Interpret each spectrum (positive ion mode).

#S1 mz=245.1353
productMz:60.0446 | int:255; productMz:70.0651 | int:318; productMz:81.0697 | int:202; productMz:96.0442 | int:201; productMz:98.0598 | int:267; productMz:120.0806 | int:229; productMz:124.0390 | int:382; productMz:125.0231 | int:500;
productMz:126.0547 | int:257; productMz:142.0494 | int:218; productMz:151.0723 | int:3127; productMz:163.0723 | int:773 | id:C6H7N6+; productMz:165.0880 | int:10000 | id:C6H9N6+; productMz:166.0926 | int:229; productMz:176.9714 | int:278; productMz:181.0831 | int:658 | id:C6H9N6O+;
productMz:183.0992 | int:257; productMz:188.0699 | int:204; productMz:195.0985 | int:6294 | id:C7H11N6O+; productMz:196.1021 | int:284; productMz:199.1078 | int:495; productMz:203.0667 | int:307; productMz:213.1088 | int:349; productMz:227.1246 | int:2029 | id:C8H15N6O2+
Interpretation: Tentative composition C8H17N6O3+. It comes off at 0.9 min.
Ranked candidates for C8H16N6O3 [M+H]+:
COCNc1nc(NCO)nc(NCOC)n1 (30%)
COCN(COC)c1nc(N)nc(NCO)n1 (18%)
not listed (52%)

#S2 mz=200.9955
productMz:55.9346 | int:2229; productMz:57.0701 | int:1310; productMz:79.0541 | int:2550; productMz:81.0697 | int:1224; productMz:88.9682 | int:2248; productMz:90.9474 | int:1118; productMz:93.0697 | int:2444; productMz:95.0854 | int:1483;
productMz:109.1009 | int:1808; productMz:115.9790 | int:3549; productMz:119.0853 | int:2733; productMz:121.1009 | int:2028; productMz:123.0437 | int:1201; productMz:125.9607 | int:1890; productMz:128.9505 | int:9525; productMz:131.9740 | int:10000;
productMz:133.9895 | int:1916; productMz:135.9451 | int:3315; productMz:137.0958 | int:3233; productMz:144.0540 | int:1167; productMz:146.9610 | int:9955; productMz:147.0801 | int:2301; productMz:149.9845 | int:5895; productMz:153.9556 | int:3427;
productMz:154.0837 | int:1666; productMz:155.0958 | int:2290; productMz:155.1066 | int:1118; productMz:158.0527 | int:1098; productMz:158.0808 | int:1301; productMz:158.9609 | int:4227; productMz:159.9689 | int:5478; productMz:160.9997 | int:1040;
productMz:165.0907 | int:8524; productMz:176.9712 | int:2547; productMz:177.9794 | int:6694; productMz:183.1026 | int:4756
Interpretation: Reads as iron adduct ion (FeC5H9N2O3+). It comes off at 0.9 min.

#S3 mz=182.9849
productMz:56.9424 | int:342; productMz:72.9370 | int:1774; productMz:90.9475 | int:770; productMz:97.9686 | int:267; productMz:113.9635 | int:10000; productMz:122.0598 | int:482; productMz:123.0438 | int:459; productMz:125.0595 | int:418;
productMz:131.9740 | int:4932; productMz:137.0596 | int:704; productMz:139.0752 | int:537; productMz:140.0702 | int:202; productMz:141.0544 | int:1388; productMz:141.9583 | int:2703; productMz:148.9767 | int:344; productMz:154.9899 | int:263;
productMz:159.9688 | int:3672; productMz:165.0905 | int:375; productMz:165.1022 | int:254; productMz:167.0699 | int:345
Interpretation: Likely inorganic or metal-containing ion. It comes off at 0.9 min.

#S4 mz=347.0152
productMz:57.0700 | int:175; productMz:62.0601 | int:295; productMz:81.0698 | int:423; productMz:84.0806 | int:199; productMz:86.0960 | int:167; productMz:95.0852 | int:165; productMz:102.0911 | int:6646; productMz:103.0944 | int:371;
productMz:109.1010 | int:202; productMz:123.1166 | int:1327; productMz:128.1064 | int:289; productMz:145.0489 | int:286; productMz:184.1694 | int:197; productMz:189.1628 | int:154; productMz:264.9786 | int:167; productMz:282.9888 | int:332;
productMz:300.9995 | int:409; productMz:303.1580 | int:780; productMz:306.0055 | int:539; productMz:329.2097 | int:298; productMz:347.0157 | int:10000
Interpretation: By mass alone: 123.1166 C9H15+, 102.0911 C5H12NO+, 81.0698 C6H9+. It comes off at 1.0 min.

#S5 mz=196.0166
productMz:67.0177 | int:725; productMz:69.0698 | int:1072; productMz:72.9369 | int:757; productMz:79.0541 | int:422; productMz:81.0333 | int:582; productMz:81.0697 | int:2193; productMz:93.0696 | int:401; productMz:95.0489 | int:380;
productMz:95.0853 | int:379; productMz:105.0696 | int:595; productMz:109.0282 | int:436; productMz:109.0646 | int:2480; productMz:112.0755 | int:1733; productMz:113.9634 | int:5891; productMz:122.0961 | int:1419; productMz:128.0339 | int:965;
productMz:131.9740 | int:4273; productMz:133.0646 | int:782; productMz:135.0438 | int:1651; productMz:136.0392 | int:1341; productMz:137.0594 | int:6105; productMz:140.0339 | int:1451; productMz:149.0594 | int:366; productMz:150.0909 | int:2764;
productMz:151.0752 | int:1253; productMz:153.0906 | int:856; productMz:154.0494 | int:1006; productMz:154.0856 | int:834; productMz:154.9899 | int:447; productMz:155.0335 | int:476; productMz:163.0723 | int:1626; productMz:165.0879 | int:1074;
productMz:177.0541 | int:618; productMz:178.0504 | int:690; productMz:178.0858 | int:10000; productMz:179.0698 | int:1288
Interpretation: By mass alone: 81.0333 C5H5O+, 67.0177 C4H3O+. It comes off at 0.9 min.

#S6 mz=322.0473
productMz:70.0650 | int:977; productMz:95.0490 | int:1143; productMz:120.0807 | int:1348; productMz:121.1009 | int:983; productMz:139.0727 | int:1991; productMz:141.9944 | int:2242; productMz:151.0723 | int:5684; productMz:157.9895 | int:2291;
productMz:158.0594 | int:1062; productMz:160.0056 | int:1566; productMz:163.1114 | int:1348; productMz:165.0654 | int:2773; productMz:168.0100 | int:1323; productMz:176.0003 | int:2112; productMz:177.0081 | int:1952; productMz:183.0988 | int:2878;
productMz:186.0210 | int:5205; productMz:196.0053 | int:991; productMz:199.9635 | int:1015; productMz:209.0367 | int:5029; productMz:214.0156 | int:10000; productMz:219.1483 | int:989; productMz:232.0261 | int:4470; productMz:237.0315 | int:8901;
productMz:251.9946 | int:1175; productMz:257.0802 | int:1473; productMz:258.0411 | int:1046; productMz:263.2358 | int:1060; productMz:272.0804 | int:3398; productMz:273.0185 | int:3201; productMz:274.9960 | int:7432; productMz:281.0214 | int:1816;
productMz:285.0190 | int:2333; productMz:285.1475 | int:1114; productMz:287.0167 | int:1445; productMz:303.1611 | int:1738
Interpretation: Reads as iron adduct ion (FeC12H16N3O4+). It comes off at 0.9 min.

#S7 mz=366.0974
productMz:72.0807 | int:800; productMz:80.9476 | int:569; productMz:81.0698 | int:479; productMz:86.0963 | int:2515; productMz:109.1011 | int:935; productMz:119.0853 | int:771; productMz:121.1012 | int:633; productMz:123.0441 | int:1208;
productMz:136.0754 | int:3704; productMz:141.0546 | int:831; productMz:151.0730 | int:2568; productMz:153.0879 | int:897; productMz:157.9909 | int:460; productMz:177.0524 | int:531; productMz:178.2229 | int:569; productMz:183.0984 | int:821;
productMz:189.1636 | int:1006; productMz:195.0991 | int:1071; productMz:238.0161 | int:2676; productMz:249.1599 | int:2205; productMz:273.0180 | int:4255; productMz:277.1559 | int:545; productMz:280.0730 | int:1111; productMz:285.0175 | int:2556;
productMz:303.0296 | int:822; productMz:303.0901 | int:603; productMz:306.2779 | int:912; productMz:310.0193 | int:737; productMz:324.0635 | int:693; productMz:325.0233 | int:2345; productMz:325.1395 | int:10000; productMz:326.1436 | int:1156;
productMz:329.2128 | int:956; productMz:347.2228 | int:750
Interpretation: By mass alone: 141.0546 C7H9O3+, 136.0754 C8H10NO+, 123.0441 C7H7O2+, 121.1012 C9H13+, 119.0853 C9H11+, 109.1011 C8H13+, 86.0963 C5H12N+, 72.0807 C4H10N+. Often a marker: 136.0754 (tyrosine immonium), 86.0963 (leucine or isoleucine immonium); isomers are possible. It comes off at 0.9 min.

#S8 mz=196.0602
productMz:67.0177 | int:265; productMz:69.0698 | int:357; productMz:72.9369 | int:253; productMz:81.0697 | int:826 | id:C6H9+; productMz:105.0697 | int:221; productMz:109.0645 | int:922 | id:C7H9O+; productMz:112.0754 | int:669 | id:C6H10NO+; productMz:113.9634 | int:2253;
productMz:122.0961 | int:494; productMz:128.0339 | int:359; productMz:131.9739 | int:1619; productMz:133.0646 | int:297; productMz:135.0438 | int:600 | id:C8H7O2+; productMz:136.0390 | int:10000 | id:C7H6NO2+; productMz:137.0436 | int:349; productMz:137.0593 | int:2184 | id:C8H9O2+;
productMz:140.0338 | int:501 | id:C6H6NO3+; productMz:150.0909 | int:953; productMz:151.0751 | int:430; productMz:153.0907 | int:270; productMz:154.0494 | int:3141 | id:C7H8NO3+; productMz:154.0852 | int:325; productMz:163.0723 | int:487; productMz:165.0879 | int:355;
productMz:177.0539 | int:251; productMz:178.0495 | int:1331 | id:C9H8NO3+; productMz:178.0857 | int:3539; productMz:179.0698 | int:481
Interpretation: Tentatively N-Acetyl Mesalazine, CC(=O)Nc1ccc(O)c(C(=O)O)c1 or a related isomer (C9H9NO4, [M+H]+). Class: Benzene and substituted derivatives. It comes off at 1.0 min.
Ranked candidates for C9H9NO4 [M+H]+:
4-acetamidosalicylic acid, CC(=O)Nc1ccc(C(=O)O)c(O)c1 (9%)
N-Acetyl Mesalazine, CC(=O)Nc1ccc(O)c(C(=O)O)c1 (7%)
3-Acetamido-4-hydroxybenzoic acid, CC(=O)Nc1cc(C(=O)O)ccc1O (3%)
not listed (81%)

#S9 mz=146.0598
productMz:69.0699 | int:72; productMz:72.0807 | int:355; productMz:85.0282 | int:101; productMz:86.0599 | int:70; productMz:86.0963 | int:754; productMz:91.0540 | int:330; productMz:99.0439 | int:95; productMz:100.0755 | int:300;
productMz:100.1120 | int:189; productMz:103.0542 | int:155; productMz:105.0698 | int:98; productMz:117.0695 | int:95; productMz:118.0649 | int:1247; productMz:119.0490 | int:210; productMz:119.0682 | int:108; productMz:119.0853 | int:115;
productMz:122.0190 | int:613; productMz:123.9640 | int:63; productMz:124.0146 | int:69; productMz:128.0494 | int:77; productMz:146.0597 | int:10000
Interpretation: Tentative composition C9H8NO+. It comes off at 0.9 min.

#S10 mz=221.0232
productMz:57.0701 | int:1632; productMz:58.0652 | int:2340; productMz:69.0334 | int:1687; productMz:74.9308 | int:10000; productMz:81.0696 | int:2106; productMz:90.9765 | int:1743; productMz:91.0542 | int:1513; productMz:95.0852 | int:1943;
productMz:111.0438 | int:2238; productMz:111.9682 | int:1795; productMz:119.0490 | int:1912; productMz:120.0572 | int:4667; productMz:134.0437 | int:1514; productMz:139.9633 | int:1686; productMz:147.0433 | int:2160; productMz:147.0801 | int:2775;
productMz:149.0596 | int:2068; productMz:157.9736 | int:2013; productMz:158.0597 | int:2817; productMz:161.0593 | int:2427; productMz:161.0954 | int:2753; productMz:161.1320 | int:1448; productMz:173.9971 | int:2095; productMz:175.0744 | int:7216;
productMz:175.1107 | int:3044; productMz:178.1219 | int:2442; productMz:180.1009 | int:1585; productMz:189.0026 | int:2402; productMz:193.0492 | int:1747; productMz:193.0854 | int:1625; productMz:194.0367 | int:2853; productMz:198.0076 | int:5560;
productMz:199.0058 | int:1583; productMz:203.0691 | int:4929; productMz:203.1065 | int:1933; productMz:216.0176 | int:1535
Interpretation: Reads as calcium adduct ion (CaC5H12N3O2Cl+). It comes off at 0.9 min.

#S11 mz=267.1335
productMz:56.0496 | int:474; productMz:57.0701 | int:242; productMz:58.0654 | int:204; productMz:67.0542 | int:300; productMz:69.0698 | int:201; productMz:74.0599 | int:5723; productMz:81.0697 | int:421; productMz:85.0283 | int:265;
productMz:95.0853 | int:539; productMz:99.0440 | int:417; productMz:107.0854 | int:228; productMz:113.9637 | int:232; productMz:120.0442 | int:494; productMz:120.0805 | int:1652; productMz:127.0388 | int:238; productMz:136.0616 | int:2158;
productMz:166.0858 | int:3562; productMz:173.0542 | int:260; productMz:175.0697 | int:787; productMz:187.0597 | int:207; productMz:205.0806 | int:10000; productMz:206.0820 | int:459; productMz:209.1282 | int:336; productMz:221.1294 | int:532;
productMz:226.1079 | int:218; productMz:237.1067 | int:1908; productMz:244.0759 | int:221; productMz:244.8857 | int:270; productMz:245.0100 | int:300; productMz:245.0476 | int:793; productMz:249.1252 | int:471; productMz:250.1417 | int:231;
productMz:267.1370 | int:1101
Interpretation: Composition C13H19N2O4+; not identified further. It comes off at 0.9 min.

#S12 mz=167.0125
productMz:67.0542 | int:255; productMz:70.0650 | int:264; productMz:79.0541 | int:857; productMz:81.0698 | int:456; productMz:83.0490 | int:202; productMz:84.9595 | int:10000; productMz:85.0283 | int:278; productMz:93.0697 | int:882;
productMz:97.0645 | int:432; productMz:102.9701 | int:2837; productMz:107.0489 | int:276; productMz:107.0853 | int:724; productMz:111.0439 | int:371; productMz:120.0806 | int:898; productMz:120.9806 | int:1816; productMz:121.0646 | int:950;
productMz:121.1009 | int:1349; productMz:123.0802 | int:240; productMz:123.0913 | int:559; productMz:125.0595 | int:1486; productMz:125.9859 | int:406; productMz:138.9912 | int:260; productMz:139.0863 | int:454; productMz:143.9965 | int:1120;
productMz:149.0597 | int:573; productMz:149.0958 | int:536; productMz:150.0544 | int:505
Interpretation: Reads as calcium adduct ion (CaC5H7N2O2+). A better scan would help confirm this. It comes off at 0.9 min.

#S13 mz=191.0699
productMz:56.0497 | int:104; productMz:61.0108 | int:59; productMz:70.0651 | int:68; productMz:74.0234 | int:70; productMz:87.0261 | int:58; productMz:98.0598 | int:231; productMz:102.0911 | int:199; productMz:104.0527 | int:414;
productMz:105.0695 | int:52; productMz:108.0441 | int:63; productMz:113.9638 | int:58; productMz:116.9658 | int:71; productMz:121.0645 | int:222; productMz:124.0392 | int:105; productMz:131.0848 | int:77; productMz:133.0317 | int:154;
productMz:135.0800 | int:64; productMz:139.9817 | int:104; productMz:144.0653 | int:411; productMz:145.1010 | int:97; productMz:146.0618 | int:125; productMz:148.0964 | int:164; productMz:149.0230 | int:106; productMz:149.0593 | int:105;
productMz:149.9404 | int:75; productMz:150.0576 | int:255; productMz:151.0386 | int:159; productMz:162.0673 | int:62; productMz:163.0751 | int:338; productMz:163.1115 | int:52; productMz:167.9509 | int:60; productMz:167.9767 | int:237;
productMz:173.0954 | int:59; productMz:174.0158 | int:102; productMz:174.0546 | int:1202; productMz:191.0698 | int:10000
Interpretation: Tentative composition C11H11O3+. A better scan would help confirm this. It comes off at 0.9 min.

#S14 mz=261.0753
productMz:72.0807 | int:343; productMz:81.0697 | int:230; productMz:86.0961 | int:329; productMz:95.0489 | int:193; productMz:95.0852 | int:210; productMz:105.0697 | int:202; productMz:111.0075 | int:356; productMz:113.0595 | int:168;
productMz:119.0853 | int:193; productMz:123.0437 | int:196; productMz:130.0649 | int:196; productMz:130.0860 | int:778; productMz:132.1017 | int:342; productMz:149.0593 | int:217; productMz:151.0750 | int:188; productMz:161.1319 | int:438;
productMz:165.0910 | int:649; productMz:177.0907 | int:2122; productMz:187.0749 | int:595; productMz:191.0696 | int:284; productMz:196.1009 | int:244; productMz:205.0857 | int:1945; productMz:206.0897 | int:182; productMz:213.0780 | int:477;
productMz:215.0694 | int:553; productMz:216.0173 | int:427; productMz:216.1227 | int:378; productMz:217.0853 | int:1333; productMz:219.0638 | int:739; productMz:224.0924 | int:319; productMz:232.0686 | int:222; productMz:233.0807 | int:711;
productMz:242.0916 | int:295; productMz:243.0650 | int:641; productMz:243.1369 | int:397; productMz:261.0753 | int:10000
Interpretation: Mass differences fit H2O to 243.0650, CO to 233.0807, C2H2O to 219.0638, CO2 to 217.0853. By mass alone: 165.0910 C10H13O2+, 132.1017 C6H14NO2+, 130.0860 C6H12NO2+, 130.0649 C9H8N+, 123.0437 C7H7O2+, 119.0853 C9H11+, 113.0595 C6H9O2+, 111.0075 C5H3O3+, 105.0697 C8H9+, 95.0489 C6H7O+, 86.0961 C5H12N+, 81.0697 C6H9+, 72.0807 C4H10N+. Often a marker: 86.0961 (leucine or isoleucine immonium); isomers are possible. It comes off at 0.9 min.

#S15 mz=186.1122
productMz:57.0701 | int:8354 | id:C4H9+; productMz:67.0542 | int:1384 | id:C5H7+; productMz:69.0698 | int:292; productMz:70.0650 | int:10000 | id:C4H8N+; productMz:71.0684 | int:299; productMz:79.0541 | int:939 | id:C6H7+; productMz:81.0334 | int:334; productMz:81.0697 | int:4858 | id:C6H9+;
productMz:82.0730 | int:558; productMz:85.0282 | int:4050 | id:C4H5O2+; productMz:85.0646 | int:914 | id:C5H9O+; productMz:93.0697 | int:1194 | id:C7H9+; productMz:95.0853 | int:556 | id:C7H11+; productMz:97.0647 | int:290; productMz:102.0548 | int:7769 | id:C4H8NO2+; productMz:102.0911 | int:8086 | id:C5H12NO+;
productMz:107.0854 | int:273; productMz:112.0755 | int:499 | id:C6H10NO+; productMz:116.0703 | int:3521 | id:C5H10NO2+; productMz:121.1009 | int:5039; productMz:122.1042 | int:874; productMz:123.0801 | int:564 | id:C8H11O+; productMz:123.1165 | int:1472; productMz:124.1199 | int:328;
productMz:125.0594 | int:787 | id:C7H9O2+; productMz:126.0628 | int:346; productMz:131.0853 | int:316; productMz:139.1115 | int:505; productMz:140.0702 | int:6763 | id:C7H10NO2+; productMz:144.0208 | int:309; productMz:145.0644 | int:258; productMz:149.0957 | int:1014;
productMz:151.0750 | int:292; productMz:167.1062 | int:2830; productMz:167.9977 | int:258; productMz:168.1107 | int:660
Interpretation: Likely formula C9H15NO3 ([M+H]+, ion C9H16NO3+). It comes off at 1.0 min.

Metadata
Species: Alternaria
MS platform: Q Exactive
Time: 3 weeks
Method: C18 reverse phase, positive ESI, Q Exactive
Material: fungal culture extract
Extract: ethyl acetate
Dataset: Chemical and Genetic Fungal Diversity
